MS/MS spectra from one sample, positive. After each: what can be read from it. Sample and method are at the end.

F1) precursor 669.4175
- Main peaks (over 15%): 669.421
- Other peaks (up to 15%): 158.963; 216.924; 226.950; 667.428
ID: The ion is C34H62NaO11+. Another ion of the same compound would help confirm this. Retention time: 682 s.

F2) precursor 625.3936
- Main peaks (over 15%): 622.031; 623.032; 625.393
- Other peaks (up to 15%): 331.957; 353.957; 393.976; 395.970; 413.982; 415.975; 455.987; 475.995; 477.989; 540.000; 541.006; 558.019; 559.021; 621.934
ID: The ion is C32H58NaO10+. Another ion of the same compound would help confirm this. Much of the strong signal is not assigned to this ion. Retention time: 687 s.

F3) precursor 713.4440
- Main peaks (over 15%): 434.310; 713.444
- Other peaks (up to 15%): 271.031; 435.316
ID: Tentative composition C36H66NaO12+. Another ion of the same compound would help confirm this. Retention time: 698 s.

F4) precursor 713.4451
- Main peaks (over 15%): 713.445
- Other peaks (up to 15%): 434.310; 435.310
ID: Tentative composition C36H66NaO12+. Another ion of the same compound would help confirm this. Retention time: 698 s.

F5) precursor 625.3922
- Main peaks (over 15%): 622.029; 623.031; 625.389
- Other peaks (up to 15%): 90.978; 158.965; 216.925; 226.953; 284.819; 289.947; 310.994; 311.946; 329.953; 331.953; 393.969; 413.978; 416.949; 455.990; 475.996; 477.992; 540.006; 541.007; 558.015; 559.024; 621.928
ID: The ion is C32H58NaO10+. Another ion of the same compound would help confirm this. Much of the strong signal is not assigned to this ion. Retention time: 727 s.

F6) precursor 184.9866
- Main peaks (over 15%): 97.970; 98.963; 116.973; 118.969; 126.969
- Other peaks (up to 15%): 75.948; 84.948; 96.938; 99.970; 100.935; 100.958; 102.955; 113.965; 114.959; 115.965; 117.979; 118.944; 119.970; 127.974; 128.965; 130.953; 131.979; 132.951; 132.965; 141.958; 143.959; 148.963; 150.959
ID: Reads as inorganic or metal-containing ion. (p = 0.80). Retention time: 735 s.

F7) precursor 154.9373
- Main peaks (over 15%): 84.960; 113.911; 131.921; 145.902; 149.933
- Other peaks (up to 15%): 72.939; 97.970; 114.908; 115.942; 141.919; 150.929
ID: Reads as inorganic or metal-containing ion. (p = 0.80). Retention time: 737 s.

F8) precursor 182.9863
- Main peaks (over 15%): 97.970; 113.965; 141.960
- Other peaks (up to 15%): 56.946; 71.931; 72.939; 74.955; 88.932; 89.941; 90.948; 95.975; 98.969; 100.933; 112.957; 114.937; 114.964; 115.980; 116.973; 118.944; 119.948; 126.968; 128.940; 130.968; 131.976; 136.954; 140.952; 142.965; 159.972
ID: Reads as inorganic or metal-containing ion. (p = 0.80). Retention time: 740 s.

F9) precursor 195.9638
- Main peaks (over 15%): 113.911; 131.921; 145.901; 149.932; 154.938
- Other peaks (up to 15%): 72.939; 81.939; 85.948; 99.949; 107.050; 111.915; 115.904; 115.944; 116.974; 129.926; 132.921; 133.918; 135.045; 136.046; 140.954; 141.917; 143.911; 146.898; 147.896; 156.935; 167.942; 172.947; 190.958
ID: Reads as inorganic or metal-containing ion. (p = 0.80). Retention time: 741 s.

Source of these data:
Instrument: maXis
Study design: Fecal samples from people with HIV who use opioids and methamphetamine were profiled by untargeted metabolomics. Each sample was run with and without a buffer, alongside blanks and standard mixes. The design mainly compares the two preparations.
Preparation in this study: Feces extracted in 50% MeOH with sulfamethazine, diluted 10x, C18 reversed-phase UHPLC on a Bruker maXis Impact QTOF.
Run type: standard
Material: standard mix
Method: C18 RP-UHPLC, Bruker maXis Impact
Title: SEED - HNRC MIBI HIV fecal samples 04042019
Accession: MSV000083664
